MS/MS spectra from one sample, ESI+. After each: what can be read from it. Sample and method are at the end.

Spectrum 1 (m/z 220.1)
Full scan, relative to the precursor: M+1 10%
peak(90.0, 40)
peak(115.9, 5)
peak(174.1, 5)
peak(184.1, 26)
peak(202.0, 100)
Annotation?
Tentative composition C9H18NO5+. This spectrum alone may not be enough to confirm it. Elutes at 30.4 min. Collision energy 35.

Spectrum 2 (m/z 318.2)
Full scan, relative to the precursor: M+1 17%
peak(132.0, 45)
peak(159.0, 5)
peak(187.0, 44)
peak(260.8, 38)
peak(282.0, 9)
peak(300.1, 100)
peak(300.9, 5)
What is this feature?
Tentative composition C13H24N3O6+. This spectrum alone may not be enough to confirm it. Elutes at 32.1 min. Collision energy 35.

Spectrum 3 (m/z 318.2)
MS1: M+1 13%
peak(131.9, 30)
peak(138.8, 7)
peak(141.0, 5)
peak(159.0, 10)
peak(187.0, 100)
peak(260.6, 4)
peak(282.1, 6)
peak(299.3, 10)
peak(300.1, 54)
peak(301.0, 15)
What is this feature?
Tentative composition C13H24N3O6+. This spectrum alone may not be enough to confirm it. Elutes at 32.0 min. Collision energy 35.

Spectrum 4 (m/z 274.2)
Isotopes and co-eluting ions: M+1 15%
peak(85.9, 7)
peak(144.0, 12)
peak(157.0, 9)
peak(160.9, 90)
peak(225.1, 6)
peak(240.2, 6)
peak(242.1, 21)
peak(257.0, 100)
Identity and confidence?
Tentative composition C12H24N3O4+. This spectrum alone may not be enough to confirm it. Elutes at 31.3 min. Collision energy 35.

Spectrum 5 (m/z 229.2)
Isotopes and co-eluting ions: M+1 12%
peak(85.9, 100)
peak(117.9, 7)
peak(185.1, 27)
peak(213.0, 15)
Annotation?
Tentative composition C11H21N2O3+. This spectrum alone may not be enough to confirm it. Elutes at 32.2 min. Collision energy 35.

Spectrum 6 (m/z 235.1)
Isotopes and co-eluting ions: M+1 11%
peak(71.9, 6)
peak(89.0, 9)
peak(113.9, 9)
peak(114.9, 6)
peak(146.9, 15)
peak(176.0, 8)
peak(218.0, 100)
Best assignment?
Tentative composition C13H19N2O2+. This spectrum alone may not be enough to confirm it. Elutes at 31.6 min. Collision energy 35.

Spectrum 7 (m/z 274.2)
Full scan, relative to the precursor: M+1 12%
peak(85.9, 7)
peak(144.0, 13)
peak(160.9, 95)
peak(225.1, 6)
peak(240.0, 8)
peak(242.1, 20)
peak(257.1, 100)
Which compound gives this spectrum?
Tentative composition C12H24N3O4+. This spectrum alone may not be enough to confirm it. Elutes at 31.2 min. Collision energy 35.

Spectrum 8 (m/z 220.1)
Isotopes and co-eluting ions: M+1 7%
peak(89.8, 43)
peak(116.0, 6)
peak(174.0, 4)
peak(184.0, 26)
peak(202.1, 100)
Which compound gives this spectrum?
Tentative composition C9H18NO5+. This spectrum alone may not be enough to confirm it. Elutes at 30.5 min. Collision energy 35.

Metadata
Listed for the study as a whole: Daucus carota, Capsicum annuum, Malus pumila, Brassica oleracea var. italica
Mass spectrometer: LTQ-FT (Thermo Fisher Scientific)
Sample: tissue: fruit; organism: Capsicum annuum; isolate: KDRI2022_SE62_KP009
Project: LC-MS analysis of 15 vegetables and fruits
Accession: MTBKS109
